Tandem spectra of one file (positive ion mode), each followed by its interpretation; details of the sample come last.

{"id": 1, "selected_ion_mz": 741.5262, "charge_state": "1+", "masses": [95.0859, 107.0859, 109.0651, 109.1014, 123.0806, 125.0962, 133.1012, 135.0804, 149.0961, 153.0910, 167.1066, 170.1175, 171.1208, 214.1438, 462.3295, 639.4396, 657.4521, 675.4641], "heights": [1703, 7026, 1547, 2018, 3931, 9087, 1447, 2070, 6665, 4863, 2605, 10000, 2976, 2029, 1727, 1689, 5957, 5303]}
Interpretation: Ion formula probably C40H73N2O10+. Confidence 0.63. Elutes at 844 s.
Peak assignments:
- 95.0859 = C7H11+
- 107.0859 = C8H11+
- 109.0651 = C7H9O+
- 109.1014 = C8H13+
- 123.0806 = C8H11O+
- 125.0962 = C8H13O+
- 133.1012 = C10H13+
- 135.0804 = C9H11O+
- 149.0961 = C10H13O+
- 153.0910 = C9H13O2+
- 167.1066 = C10H15O2+
- 170.1175 = C9H16NO2+
- 214.1438 = C11H20NO3+
- 639.4396 = C38H59N2O6+

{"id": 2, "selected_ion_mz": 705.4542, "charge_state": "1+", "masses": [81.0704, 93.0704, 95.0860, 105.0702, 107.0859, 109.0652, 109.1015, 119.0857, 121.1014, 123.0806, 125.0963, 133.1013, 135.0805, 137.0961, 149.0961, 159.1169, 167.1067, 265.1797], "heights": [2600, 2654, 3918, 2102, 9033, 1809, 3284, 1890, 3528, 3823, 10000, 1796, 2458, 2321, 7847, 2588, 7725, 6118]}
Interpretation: Ion formula probably C40H65O10+. Confidence 0.61. Elutes at 822 s.
Peak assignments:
- 81.0704 = C6H9+
- 93.0704 = C7H9+
- 95.0860 = C7H11+
- 105.0702 = C8H9+
- 107.0859 = C8H11+
- 109.0652 = C7H9O+
- 109.1015 = C8H13+
- 119.0857 = C9H11+
- 121.1014 = C9H13+
- 123.0806 = C8H11O+
- 125.0963 = C8H13O+
- 133.1013 = C10H13+
- 135.0805 = C9H11O+
- 137.0961 = C9H13O+
- 149.0961 = C10H13O+
- 159.1169 = C12H15+
- 167.1067 = C10H15O2+
- 265.1797 = C16H25O3+

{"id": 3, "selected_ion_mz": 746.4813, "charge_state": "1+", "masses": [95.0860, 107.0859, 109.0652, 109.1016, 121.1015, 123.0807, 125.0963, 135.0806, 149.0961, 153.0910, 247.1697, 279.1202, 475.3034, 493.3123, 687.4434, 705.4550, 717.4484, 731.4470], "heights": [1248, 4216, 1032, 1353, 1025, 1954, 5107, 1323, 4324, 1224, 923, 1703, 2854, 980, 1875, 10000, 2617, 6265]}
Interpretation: Fragments with one fitting formula: 149.0961 C10H13O+, 135.0806 C9H11O+, 125.0963 C8H13O+, 123.0807 C8H11O+, 121.1015 C9H13+, 109.1016 C8H13+, 109.0652 C7H9O+, 107.0859 C8H11+, 95.0860 C7H11+. Elutes at 806 s.

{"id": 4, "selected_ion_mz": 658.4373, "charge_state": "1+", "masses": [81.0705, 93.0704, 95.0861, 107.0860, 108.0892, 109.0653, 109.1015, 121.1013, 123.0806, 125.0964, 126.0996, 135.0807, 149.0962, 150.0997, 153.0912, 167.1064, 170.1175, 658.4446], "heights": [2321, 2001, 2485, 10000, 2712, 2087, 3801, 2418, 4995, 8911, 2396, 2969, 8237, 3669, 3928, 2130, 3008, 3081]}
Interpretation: Ranked ion formulas (unconfirmed): C31H64NO13+ 0.58. Assuming C31H64NO13+: fragments: 170.1175 C9H16NO2+, 167.1064 C10H15O2+, 153.0912 C9H13O2+, 149.0962 C10H13O+, 135.0807 C9H11O+, 125.0964 C8H13O+, 123.0806 C8H11O+, 121.1013 C9H13+, 109.1015 C8H13+, 109.0653 C7H9O+, 107.0860 C8H11+, 95.0861 C7H11+, 93.0704 C7H9+, 81.0705 C6H9+. Elutes at 845 s.

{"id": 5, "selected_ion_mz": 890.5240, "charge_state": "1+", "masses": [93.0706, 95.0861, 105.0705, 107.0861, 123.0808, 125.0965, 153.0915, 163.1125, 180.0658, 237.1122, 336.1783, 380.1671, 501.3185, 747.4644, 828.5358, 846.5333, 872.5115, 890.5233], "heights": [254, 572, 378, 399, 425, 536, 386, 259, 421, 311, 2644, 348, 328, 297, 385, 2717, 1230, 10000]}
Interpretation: Fragments with one fitting formula: 163.1125 C11H15O+, 153.0915 C9H13O2+, 125.0965 C8H13O+, 123.0808 C8H11O+, 107.0861 C8H11+, 105.0705 C8H9+, 95.0861 C7H11+. Elutes at 801 s.

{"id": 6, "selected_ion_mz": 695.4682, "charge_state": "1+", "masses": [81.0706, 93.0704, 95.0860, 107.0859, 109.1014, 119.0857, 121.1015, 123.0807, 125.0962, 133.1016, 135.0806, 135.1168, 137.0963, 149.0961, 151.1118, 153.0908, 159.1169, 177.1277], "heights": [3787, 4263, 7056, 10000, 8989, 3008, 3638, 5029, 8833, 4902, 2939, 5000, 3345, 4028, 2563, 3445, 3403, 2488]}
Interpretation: Ranked ion formulas (unconfirmed): C46H63O5+ 0.37. Fragments with one fitting formula: 159.1169 C12H15+, 151.1118 C10H15O+, 149.0961 C10H13O+, 137.0963 C9H13O+, 135.1168 C10H15+, 135.0806 C9H11O+, 133.1016 C10H13+, 125.0962 C8H13O+, 123.0807 C8H11O+, 121.1015 C9H13+, 119.0857 C9H11+, 109.1014 C8H13+, 107.0859 C8H11+, 95.0860 C7H11+, 93.0704 C7H9+. Elutes at 830 s.

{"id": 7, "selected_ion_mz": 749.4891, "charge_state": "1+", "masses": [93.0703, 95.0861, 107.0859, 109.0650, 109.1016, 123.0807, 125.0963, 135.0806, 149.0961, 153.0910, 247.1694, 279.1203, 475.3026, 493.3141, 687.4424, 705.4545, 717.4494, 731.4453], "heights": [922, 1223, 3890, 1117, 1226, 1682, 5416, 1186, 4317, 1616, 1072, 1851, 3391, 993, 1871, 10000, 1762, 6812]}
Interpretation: Fragments with one fitting formula: 149.0961 C10H13O+, 135.0806 C9H11O+, 125.0963 C8H13O+, 123.0807 C8H11O+, 109.1016 C8H13+, 109.0650 C7H9O+, 107.0859 C8H11+, 95.0861 C7H11+, 93.0703 C7H9+. Elutes at 805 s.

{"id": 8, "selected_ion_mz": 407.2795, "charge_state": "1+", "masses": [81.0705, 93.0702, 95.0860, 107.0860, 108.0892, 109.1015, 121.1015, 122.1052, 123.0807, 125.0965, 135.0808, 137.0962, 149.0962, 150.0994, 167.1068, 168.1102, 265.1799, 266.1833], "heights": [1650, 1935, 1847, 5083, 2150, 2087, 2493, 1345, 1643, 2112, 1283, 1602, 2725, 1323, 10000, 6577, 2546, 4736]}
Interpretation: Ion formula probably C24H39O5+. Confidence 0.81. Elutes at 825 s.
Peak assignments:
- 81.0705 = C6H9+
- 93.0702 = C7H9+
- 95.0860 = C7H11+
- 107.0860 = C8H11+
- 109.1015 = C8H13+
- 121.1015 = C9H13+
- 123.0807 = C8H11O+
- 125.0965 = C8H13O+
- 135.0808 = C9H11O+
- 137.0962 = C9H13O+
- 149.0962 = C10H13O+
- 167.1068 = C10H15O2+
- 265.1799 = C16H25O3+

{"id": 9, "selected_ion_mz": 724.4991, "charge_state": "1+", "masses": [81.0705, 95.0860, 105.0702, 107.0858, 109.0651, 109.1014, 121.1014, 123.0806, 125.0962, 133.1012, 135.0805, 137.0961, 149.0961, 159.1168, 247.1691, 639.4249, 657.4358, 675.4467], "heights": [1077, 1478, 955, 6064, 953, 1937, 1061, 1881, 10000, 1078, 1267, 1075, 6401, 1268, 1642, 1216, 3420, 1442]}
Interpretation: Tentatively COC1CC(CC2CCC(C)C(C(C)C(=O)O)O2)OC2(OC(C)(C3CCC(C)(C4OC(C5OC(C=O)C(C)CC5C)CC4C)O3)CC2C)C1C or a related isomer (C40H66O10, [M+NH4]+). Confidence 0.52. Elutes at 821 s.
Structure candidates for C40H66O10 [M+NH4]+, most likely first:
- COC1CC(CC2CCC(C)C(C(C)C(=O)O)O2)OC2(OC(C)(C3CCC(C)(C4OC(C5OC(C=O)C(C)CC5C)CC4C)O3)CC2C)C1C, p=0.43
- other, p=0.57
Peak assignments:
- 81.0705 = C6H9+
- 95.0860 = C7H11+
- 105.0702 = C8H9+
- 107.0858 = C8H11+
- 109.0651 = C7H9O+
- 109.1014 = C8H13+
- 121.1014 = C9H13+
- 123.0806 = C8H11O+
- 125.0962 = C8H13O+
- 133.1012 = C10H13+
- 135.0805 = C9H11O+
- 137.0961 = C9H13O+
- 149.0961 = C10H13O+
- 159.1168 = C12H15+
- 247.1691 = C16H23O2+
- 639.4249 = C39H59O7+
- 657.4358 = C39H61O8+
- 675.4467 = C39H63O9+

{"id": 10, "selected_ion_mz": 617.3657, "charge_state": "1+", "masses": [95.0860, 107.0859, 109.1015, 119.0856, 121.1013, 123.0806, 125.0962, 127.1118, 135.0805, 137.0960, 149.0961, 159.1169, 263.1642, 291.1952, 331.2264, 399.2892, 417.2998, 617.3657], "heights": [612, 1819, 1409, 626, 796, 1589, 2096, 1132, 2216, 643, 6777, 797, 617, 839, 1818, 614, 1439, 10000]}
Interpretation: Likely formula C33H54O9 ([M+Na]+, ion C33H54NaO9+). Another ion of the same compound would help confirm this. Confidence 0.88. Elutes at 806 s.
Peak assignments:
- 95.0860 = C7H11+
- 107.0859 = C8H11+
- 109.1015 = C8H13+
- 119.0856 = C9H11+
- 121.1013 = C9H13+
- 123.0806 = C8H11O+
- 125.0962 = C8H13O+
- 127.1118 = C8H15O+
- 135.0805 = C9H11O+
- 137.0960 = C9H13O+
- 149.0961 = C10H13O+
- 159.1169 = C12H15+
- 263.1642 = C16H23O3+
- 291.1952 = C18H27O3+
- 331.2264 = C21H31O3+
- 399.2892 = C26H39O3+
- 417.2998 = C26H41O4+
- 617.3657 = C33H54NaO9+ (precursor)

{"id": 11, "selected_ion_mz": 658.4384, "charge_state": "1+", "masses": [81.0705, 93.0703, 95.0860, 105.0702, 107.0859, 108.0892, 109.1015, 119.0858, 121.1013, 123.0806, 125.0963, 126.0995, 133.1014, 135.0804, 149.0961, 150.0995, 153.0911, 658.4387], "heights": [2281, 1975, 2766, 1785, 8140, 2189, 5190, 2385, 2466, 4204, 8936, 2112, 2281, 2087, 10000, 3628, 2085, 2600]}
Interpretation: Ion formula probably C39H61O8+. The selected precursor is its M+1 isotope peak. Confidence 0.73. Elutes at 804 s.

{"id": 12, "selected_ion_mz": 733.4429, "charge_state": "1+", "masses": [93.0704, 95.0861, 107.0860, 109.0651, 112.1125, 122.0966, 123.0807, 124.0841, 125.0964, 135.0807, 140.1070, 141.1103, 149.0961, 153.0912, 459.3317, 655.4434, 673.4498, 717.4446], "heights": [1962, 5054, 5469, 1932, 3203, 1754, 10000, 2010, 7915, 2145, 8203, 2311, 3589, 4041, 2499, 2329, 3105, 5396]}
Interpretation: Fragments with one fitting formula: 153.0912 C9H13O2+, 149.0961 C10H13O+, 140.1070 C8H14NO+, 135.0807 C9H11O+, 125.0964 C8H13O+, 123.0807 C8H11O+, 122.0966 C8H12N+, 112.1125 C7H14N+, 109.0651 C7H9O+, 107.0860 C8H11+, 95.0861 C7H11+, 93.0704 C7H9+. Elutes at 830 s.

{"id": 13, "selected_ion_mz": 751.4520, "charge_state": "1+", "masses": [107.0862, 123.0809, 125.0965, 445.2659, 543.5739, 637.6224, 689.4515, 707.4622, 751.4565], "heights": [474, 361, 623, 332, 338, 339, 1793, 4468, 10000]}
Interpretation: Ranked ion formulas (unconfirmed): C34H73O13P2+ 0.25. Neutral losses: CO2 to 707.4622. Fragments with one fitting formula: 125.0965 C8H13O+, 123.0809 C8H11O+, 107.0862 C8H11+. Elutes at 839 s.

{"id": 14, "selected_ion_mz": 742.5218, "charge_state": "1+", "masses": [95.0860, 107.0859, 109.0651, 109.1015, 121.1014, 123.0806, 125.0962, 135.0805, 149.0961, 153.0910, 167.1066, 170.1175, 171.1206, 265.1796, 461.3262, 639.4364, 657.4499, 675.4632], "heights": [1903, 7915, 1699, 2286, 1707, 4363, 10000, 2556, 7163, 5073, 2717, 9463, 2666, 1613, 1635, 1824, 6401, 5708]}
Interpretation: Fragments with one fitting formula: 170.1175 C9H16NO2+, 149.0961 C10H13O+, 135.0805 C9H11O+, 125.0962 C8H13O+, 123.0806 C8H11O+, 121.1014 C9H13+, 109.1015 C8H13+, 109.0651 C7H9O+, 107.0859 C8H11+, 95.0860 C7H11+. Elutes at 843 s.

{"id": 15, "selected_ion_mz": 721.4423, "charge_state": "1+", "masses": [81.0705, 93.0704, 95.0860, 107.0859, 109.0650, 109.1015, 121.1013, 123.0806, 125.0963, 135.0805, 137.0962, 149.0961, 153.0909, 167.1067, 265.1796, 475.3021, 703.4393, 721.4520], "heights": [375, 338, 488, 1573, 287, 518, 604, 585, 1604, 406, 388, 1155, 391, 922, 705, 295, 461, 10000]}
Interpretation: Ranked ion formulas (unconfirmed): C42H61N2O8+ 0.18. Fragments with one fitting formula: 149.0961 C10H13O+, 137.0962 C9H13O+, 135.0805 C9H11O+, 125.0963 C8H13O+, 123.0806 C8H11O+, 121.1013 C9H13+, 109.1015 C8H13+, 109.0650 C7H9O+, 107.0859 C8H11+, 95.0860 C7H11+, 93.0704 C7H9+. Elutes at 828 s.

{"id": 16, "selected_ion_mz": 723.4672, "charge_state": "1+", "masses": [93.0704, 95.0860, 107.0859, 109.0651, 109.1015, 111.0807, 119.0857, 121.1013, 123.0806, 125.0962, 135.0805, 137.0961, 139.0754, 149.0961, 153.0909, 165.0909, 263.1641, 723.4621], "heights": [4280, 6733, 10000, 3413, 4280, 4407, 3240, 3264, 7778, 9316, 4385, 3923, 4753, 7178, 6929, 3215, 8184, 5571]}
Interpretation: Ranked ion formulas (unconfirmed): C40H67O11+ 0.71. If right, neutral C40H66O11, [M+H]+. Assuming C40H67O11+: main product ions: 263.1641 C16H23O3+, 165.0909 C10H13O2+, 153.0909 C9H13O2+, 149.0961 C10H13O+, 139.0754 C8H11O2+, 137.0961 C9H13O+, 135.0805 C9H11O+, 125.0962 C8H13O+, 123.0806 C8H11O+, 121.1013 C9H13+, 119.0857 C9H11+, 111.0807 C7H11O+, 109.1015 C8H13+, 109.0651 C7H9O+, 107.0859 C8H11+, 95.0860 C7H11+, 93.0704 C7H9+. Elutes at 831 s.

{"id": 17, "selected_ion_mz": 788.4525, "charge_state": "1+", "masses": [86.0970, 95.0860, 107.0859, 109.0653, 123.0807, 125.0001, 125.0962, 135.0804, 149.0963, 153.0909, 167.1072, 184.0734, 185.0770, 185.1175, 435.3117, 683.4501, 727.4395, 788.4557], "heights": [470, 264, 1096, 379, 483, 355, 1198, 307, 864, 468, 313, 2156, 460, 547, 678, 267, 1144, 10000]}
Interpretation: Fragments with one fitting formula: 167.1072 C10H15O2+, 149.0963 C10H13O+, 135.0804 C9H11O+, 125.0962 C8H13O+, 123.0807 C8H11O+, 109.0653 C7H9O+, 107.0859 C8H11+, 95.0860 C7H11+, 86.0970 C5H12N+. Elutes at 812 s.

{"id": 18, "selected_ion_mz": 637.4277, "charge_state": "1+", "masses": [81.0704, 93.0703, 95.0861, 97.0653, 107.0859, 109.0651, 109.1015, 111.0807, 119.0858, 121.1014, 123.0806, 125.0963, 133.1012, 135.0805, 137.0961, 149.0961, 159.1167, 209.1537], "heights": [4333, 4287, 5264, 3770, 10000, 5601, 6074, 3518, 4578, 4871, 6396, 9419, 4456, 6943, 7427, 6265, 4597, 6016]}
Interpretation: Ranked ion formulas (unconfirmed): C40H61O4S+ 0.52; C34H62NaO9+ 0.17. If right, neutral C40H60O4S, [M+H]+. Assuming C40H61O4S+: fragments: 209.1537 C13H21O2+, 159.1167 C12H15+, 149.0961 C10H13O+, 137.0961 C9H13O+, 135.0805 C9H11O+, 133.1012 C10H13+, 125.0963 C8H13O+, 123.0806 C8H11O+, 121.1014 C9H13+, 119.0858 C9H11+, 111.0807 C7H11O+, 109.1015 C8H13+, 109.0651 C7H9O+, 107.0859 C8H11+, 97.0653 C6H9O+, 95.0861 C7H11+, 93.0703 C7H9+, 81.0704 C6H9+. Elutes at 803 s.

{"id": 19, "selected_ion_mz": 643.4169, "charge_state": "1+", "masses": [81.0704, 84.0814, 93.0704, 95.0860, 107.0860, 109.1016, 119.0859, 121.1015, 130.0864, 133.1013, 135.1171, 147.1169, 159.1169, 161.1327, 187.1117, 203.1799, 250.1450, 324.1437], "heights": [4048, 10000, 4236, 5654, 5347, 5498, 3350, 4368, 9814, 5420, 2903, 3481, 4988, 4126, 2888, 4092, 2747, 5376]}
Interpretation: Ranked ion formulas (unconfirmed): C33H59N2O10+ 0.33. Fragments with one fitting formula: 161.1327 C12H17+, 159.1169 C12H15+, 147.1169 C11H15+, 135.1171 C10H15+, 133.1013 C10H13+, 130.0864 C6H12NO2+, 121.1015 C9H13+, 119.0859 C9H11+, 109.1016 C8H13+, 107.0860 C8H11+, 95.0860 C7H11+, 93.0704 C7H9+, 84.0814 C5H10N+, 81.0704 C6H9+. Possible markers: 84.0814 (lysine or pipecolate immonium). Elutes at 811 s.

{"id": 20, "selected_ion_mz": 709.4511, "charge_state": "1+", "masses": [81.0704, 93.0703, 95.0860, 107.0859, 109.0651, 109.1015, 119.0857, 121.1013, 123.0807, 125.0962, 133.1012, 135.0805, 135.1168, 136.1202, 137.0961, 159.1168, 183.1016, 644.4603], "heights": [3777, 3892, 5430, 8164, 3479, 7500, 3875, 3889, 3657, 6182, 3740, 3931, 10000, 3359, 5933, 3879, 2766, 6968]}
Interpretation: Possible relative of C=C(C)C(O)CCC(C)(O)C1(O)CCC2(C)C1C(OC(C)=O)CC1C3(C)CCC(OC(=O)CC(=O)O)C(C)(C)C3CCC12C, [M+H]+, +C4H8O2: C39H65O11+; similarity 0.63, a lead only. Fragments with one fitting formula: 159.1168 C12H15+, 137.0961 C9H13O+, 135.1168 C10H15+, 135.0805 C9H11O+, 133.1012 C10H13+, 125.0962 C8H13O+, 123.0807 C8H11O+, 121.1013 C9H13+, 119.0857 C9H11+, 109.1015 C8H13+, 109.0651 C7H9O+, 107.0859 C8H11+, 95.0860 C7H11+, 93.0703 C7H9+, 81.0704 C6H9+. Elutes at 831 s.

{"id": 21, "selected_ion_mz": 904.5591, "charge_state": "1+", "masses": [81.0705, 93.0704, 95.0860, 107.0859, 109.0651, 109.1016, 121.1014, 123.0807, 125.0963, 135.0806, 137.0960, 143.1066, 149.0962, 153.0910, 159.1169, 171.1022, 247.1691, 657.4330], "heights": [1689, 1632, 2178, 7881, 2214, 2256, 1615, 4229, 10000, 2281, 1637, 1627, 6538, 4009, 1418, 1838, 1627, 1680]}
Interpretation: Fragments with one fitting formula: 171.1022 C9H15O3+, 159.1169 C12H15+, 149.0962 C10H13O+, 143.1066 C8H15O2+, 137.0960 C9H13O+, 135.0806 C9H11O+, 125.0963 C8H13O+, 123.0807 C8H11O+, 121.1014 C9H13+, 109.1016 C8H13+, 109.0651 C7H9O+, 107.0859 C8H11+, 95.0860 C7H11+, 93.0704 C7H9+, 81.0705 C6H9+. Elutes at 822 s.

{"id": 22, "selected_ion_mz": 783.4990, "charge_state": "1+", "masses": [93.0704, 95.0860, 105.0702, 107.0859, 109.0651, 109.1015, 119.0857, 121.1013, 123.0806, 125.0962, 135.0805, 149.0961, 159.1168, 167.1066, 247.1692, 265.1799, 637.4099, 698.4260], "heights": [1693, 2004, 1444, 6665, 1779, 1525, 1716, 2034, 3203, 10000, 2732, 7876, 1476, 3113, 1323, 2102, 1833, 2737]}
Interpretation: Fragments with one fitting formula: 159.1168 C12H15+, 149.0961 C10H13O+, 135.0805 C9H11O+, 125.0962 C8H13O+, 123.0806 C8H11O+, 121.1013 C9H13+, 119.0857 C9H11+, 109.1015 C8H13+, 109.0651 C7H9O+, 107.0859 C8H11+, 105.0702 C8H9+, 95.0860 C7H11+, 93.0704 C7H9+. Elutes at 807 s.

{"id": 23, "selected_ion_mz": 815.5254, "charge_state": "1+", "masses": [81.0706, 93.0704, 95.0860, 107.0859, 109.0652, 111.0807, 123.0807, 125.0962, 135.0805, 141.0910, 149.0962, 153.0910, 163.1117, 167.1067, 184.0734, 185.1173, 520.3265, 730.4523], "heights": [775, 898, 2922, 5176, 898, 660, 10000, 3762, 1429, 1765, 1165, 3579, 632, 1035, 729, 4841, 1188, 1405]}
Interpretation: Fragments with one fitting formula: 163.1117 C11H15O+, 149.0962 C10H13O+, 141.0910 C8H13O2+, 135.0805 C9H11O+, 125.0962 C8H13O+, 123.0807 C8H11O+, 111.0807 C7H11O+, 109.0652 C7H9O+, 107.0859 C8H11+, 95.0860 C7H11+, 93.0704 C7H9+. Elutes at 810 s.

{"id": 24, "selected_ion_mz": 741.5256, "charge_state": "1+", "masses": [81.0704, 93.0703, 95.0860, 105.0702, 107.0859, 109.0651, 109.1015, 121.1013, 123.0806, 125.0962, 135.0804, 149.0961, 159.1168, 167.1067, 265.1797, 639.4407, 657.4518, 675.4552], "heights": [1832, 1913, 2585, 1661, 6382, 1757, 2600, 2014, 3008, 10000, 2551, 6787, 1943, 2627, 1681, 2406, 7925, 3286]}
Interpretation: Ion formula probably C40H73N2O10+. Confidence 0.63. Elutes at 804 s.
Peak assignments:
- 81.0704 = C6H9+
- 93.0703 = C7H9+
- 95.0860 = C7H11+
- 105.0702 = C8H9+
- 107.0859 = C8H11+
- 109.0651 = C7H9O+
- 109.1015 = C8H13+
- 121.1013 = C9H13+
- 123.0806 = C8H11O+
- 125.0962 = C8H13O+
- 135.0804 = C9H11O+
- 149.0961 = C10H13O+
- 159.1168 = C12H15+
- 167.1067 = C10H15O2+
- 265.1797 = C16H25O3+

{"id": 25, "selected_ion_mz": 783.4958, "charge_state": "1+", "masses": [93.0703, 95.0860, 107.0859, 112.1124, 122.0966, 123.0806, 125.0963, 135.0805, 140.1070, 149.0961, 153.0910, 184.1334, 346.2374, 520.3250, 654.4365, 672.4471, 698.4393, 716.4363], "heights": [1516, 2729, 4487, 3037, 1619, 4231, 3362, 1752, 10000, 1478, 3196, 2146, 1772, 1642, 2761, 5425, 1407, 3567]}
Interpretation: Fragments with one fitting formula: 149.0961 C10H13O+, 140.1070 C8H14NO+, 135.0805 C9H11O+, 125.0963 C8H13O+, 123.0806 C8H11O+, 122.0966 C8H12N+, 112.1124 C7H14N+, 107.0859 C8H11+, 95.0860 C7H11+, 93.0703 C7H9+. Elutes at 833 s.

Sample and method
Organism: Streptomyces sp. 11-1-2
Mass spectrometer: Q Exactive
Study design: Streptomyces sp. 11-1-2, a potato scab pathogen, was cultured on two nutrient-rich agar media to profile its specialized metabolites, including the phytotoxins nigericin and geldanamycin. Extracts from strain cultures were compared with medium-only controls.
Preparation in this study: Agar plate cultures extracted with ethyl acetate, dried, redissolved in methanol; Vanquish UHPLC, C18 column, water/acetonitrile with formic acid gradient, Q Exactive Orbitrap, mixed polarity mode.
Medium: yeast extract-malt extract-starch agar
Time: 14 days
Strain: 11-1-2
Genotype: wild type
Material: agar culture ethyl acetate extract
Study: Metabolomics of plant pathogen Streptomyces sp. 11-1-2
